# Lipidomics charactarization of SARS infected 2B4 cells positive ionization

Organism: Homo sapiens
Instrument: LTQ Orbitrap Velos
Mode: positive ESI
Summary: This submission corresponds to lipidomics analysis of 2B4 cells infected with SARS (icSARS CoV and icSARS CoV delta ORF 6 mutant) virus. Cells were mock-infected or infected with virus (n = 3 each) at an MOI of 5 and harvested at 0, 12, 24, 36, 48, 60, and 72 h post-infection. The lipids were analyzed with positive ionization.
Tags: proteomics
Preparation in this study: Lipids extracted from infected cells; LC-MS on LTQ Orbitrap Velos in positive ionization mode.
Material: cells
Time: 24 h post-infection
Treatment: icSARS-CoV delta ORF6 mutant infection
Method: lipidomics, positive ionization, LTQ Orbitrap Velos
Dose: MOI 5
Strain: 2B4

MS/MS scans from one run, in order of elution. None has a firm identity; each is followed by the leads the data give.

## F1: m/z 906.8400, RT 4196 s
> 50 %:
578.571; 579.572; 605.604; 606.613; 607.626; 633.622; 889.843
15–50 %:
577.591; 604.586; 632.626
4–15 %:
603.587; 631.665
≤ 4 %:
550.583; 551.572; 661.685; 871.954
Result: Best ion formula, uncertain: C57H110NO6+. What was isolated is the M+2 isotope of that ion.

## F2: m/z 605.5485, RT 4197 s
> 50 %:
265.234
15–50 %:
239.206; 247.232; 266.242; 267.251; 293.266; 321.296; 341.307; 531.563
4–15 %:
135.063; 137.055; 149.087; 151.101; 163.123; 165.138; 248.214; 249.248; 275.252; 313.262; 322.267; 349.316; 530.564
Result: Ion formula C39H73O4+; adduct and structure open. This scan alone may not settle the call. Some main peaks are unassigned, so the spectrum may be mixed.

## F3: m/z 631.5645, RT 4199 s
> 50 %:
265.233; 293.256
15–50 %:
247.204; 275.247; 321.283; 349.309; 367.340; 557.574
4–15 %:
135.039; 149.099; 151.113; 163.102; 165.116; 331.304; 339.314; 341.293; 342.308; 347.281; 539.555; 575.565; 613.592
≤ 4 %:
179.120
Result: Ion formula C41H75O4+; adduct and structure open. This scan alone may not settle the call. Some main peaks are unassigned, so the spectrum may be mixed.

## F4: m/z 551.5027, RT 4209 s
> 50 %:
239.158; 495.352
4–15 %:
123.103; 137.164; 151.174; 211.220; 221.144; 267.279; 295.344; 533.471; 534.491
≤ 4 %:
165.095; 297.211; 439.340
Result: Ion formula C35H67O4+; adduct and structure open. This scan alone may not settle the call.

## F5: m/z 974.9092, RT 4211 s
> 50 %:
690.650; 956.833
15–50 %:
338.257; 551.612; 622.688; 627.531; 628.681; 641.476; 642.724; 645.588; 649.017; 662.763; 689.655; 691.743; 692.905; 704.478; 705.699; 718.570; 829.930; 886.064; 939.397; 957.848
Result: Best ion formula, uncertain: C62H120NO6+.

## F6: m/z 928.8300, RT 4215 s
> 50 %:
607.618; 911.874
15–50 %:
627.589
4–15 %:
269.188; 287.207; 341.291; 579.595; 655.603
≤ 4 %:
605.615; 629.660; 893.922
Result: Best ion formula, uncertain: C59H110NO6+.

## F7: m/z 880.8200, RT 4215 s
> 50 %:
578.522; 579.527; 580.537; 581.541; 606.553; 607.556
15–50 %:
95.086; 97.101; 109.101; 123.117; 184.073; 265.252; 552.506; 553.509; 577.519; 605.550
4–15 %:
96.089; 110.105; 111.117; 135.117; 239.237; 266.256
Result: Best ion formula, uncertain: C55H108NO6+. What was isolated is the M+2 isotope of that ion.

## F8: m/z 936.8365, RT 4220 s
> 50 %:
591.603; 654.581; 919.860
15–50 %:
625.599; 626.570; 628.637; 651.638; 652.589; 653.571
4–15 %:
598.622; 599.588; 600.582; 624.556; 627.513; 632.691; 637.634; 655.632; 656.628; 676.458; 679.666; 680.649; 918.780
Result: Best ion formula, uncertain: C61H110NO5+.

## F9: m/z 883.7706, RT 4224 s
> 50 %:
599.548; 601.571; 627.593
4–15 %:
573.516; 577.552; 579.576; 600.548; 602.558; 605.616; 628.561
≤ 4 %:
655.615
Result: Ion formula C55H104NaO6+; adduct and structure open. This scan alone may not settle the call.

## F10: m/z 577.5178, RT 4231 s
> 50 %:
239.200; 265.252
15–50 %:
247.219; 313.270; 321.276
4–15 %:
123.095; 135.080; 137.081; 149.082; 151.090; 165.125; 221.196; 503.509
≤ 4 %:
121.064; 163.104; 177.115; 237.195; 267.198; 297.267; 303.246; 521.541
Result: Ion C37H69O4+, likely [M+H-H2O]+ of C37H70O5; structure open. Likely class: Glycerolipids. This scan alone may not settle the call. Confidence 0.88.
Fragment ions: 135.080 C9H11O+; 137.081 C5H13O4+; 239.200 C15H27O2+; 265.252 C18H33O+

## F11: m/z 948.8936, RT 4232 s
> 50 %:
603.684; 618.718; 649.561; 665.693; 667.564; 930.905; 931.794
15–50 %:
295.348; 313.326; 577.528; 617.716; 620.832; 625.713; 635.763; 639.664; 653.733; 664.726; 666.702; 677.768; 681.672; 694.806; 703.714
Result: Ion formula C60H118NO6+; adduct and structure open.

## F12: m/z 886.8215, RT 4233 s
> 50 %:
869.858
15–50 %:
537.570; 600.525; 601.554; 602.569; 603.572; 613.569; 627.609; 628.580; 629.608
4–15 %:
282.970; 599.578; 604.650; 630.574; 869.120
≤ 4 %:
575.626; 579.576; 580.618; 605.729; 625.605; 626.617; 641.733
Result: Best ion formula, uncertain: C57H108NO5+. This scan alone may not settle the call.

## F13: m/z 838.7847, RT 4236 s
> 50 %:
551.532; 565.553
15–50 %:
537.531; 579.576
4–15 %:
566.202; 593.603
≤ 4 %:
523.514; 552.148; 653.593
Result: Best ion formula, uncertain: C52H104NO6+.

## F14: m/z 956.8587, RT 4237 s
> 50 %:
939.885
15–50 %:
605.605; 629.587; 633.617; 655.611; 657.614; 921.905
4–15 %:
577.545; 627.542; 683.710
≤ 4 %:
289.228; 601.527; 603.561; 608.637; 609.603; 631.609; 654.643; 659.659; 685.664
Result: Best ion formula, uncertain: C61H114NO6+. This scan alone may not settle the call.

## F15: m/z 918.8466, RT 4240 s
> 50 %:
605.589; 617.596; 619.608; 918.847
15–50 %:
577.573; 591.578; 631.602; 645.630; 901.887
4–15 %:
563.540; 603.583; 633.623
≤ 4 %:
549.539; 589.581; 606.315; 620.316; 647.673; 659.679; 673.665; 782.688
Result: Best ion formula, uncertain: C58H112NO6+.

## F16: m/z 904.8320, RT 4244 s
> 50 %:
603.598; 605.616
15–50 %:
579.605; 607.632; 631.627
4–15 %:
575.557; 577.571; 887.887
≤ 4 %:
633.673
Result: Best ion formula, uncertain: C57H110NO6+.

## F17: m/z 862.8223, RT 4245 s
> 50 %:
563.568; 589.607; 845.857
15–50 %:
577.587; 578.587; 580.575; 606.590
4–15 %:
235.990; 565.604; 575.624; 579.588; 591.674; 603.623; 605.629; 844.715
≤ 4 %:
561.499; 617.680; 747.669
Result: Best ion formula, uncertain: C55H108NO5+. This scan alone may not settle the call.

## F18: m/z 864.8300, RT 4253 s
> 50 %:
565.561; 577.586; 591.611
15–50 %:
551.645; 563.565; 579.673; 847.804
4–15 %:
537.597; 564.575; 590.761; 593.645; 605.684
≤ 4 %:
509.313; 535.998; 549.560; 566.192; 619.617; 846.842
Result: Best ion formula, uncertain: C55H108NO5+. What was isolated is the M+2 isotope of that ion.

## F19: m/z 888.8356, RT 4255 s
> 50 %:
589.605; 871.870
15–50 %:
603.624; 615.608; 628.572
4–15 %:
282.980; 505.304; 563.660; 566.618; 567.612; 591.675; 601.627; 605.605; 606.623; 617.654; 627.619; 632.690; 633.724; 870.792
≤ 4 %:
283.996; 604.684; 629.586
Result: Best ion formula, uncertain: C57H110NO5+. This scan alone may not settle the call.

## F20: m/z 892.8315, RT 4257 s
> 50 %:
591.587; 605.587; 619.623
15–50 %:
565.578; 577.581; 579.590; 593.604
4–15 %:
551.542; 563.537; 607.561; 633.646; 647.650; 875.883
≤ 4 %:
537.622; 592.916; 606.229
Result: Ion formula C56H110NO6+; adduct and structure open. This scan alone may not settle the call.

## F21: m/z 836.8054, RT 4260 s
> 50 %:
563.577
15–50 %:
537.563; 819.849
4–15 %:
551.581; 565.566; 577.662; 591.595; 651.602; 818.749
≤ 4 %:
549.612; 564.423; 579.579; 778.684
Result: Ion C53H106NO5+, likely [M+NH4]+ of C53H102O5; structure open. Confidence 0.74.
Fragment ions: 563.577 C38H75O2+; 577.662 C41H85+

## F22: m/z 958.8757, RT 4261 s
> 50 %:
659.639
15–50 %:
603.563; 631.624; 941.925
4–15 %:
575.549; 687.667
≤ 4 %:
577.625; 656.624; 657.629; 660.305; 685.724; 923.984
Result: Best ion formula, uncertain: C61H116NO6+. This scan alone may not settle the call.
